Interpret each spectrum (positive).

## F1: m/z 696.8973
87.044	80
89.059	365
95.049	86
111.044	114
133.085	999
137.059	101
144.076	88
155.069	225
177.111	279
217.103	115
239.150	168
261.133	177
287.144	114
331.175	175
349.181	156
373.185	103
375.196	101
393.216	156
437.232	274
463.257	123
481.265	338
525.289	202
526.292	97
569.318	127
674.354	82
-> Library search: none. No formula scored well. Low-mass fragments fit 89.059 C4H9O2+, 87.044 C4H7O2+. Often a marker: 89.059 (polyethylene glycol unit); isomers are possible. Observed at 4.0 min.

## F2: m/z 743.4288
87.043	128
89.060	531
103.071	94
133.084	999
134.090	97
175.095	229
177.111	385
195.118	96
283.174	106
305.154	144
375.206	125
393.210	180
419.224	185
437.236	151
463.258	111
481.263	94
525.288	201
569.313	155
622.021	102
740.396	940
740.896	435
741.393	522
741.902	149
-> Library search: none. No formula scored well. Low-mass fragments fit 89.060 C4H9O2+, 87.043 C4H7O2+. Often a marker: 89.060 (polyethylene glycol unit); isomers are possible. Observed at 4.0 min.

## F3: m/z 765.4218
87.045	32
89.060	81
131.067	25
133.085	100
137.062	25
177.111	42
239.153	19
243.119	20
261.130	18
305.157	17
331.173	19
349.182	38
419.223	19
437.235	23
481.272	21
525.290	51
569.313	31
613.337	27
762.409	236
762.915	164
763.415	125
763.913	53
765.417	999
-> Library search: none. No formula scored well. Low-mass fragments fit 89.060 C4H9O2+, 87.045 C4H7O2+. Often a marker: 89.060 (polyethylene glycol unit); isomers are possible. Observed at 4.0 min.

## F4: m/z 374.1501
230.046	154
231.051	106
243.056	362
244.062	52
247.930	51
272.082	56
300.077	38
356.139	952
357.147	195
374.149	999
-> C19H21FN3O4+; most likely C19H20FN3O4 as [M+H]+. No structure assigned. Likely class: Quinolines and derivatives. A better scan would help confirm this. (p = 0.87). Observed at 4.1 min.
Candidates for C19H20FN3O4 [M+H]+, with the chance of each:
N-acetylciprofloxacin, CC(=O)N1CCN(c2cc3c(cc2F)c(=O)c(C(=O)O)cn3C2CC2)CC1, p=21%
not listed, p=79%

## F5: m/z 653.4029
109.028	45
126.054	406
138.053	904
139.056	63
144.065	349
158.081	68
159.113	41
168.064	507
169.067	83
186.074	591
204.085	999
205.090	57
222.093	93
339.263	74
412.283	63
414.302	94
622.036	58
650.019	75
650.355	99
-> [M+H]+ of C34H56N2O10; a weak lead is CC(=O)NC1C(OC2CCC3(C)C(C2)CC(O)C2C3CCC3(C)C(C(C)CCC(=O)NCC(=O)O)CCC23)OC(CO)C(O)C1O or something close to it. Likely class: Steroids and steroid derivatives. (p = 0.50). Observed at 4.2 min.
Candidates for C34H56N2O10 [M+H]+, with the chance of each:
CC(=O)NC1C(OC2CC3CC(O)CCC3(C)C3CCC4(C)C(C(C)CCC(=O)NCC(=O)O)CCC4C23)OC(CO)C(O)C1O, p=30%
CC(=O)NC1C(OC2CCC3(C)C(C2)CC(O)C2C3CCC3(C)C(C(C)CCC(=O)NCC(=O)O)CCC23)OC(CO)C(O)C1O, p=20%
not listed, p=50%

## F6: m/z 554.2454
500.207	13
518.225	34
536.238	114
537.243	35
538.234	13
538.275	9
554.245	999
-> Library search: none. Tentative formulas, best first: C27H41NO9P+, score 0.82; C32H37NNaO6+, score 0.10. If right, neutral C27H40NO9P, [M+H]+. Losses from the precursor: 2 H2O to 518.225, 3 H2O to 500.207. Observed at 4.4 min.

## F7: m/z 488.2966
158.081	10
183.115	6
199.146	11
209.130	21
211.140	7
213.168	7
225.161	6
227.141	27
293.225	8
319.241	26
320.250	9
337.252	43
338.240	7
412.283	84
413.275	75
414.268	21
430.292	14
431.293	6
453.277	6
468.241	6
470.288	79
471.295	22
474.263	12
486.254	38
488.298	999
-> [M+Na]+ of C26H43NO6; best candidate, uncertain: glycocholic acid, CC(CCC(=O)NCC(=O)O)C1CCC2C3C(O)CC4CC(O)CCC4(C)C3CC(O)C12C. Likely class: Steroids and steroid derivatives. (p = 0.59). Observed at 4.7 min.
Candidates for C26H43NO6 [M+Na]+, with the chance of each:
glycocholic acid, CC(CCC(=O)NCC(=O)O)C1CCC2C3C(O)CC4CC(O)CCC4(C)C3CC(O)C12C, p=59%
CC(CCC(=O)NCC(=O)O)C1CCC2C3(O)CCC4CC(O)CCC4(C)C3CC(O)C12C, p=4%
not listed, p=37%

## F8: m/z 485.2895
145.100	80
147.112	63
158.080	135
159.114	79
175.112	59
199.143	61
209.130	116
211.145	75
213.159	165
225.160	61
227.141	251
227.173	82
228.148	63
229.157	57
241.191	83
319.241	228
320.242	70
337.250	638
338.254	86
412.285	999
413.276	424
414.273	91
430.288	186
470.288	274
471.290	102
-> Tentative composition C27H42NaO6+. Another ion of the same compound would help confirm this. Observed at 4.8 min.

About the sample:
Species: Homo sapiens
MS platform: impact
Study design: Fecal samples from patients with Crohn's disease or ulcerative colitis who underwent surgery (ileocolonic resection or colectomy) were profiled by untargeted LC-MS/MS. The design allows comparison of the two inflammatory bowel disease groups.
Material: feces
Clinical group: ulcerative colitis
Treatment: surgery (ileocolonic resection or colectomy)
Study: SEED Grants - IBD Fecal
Accession: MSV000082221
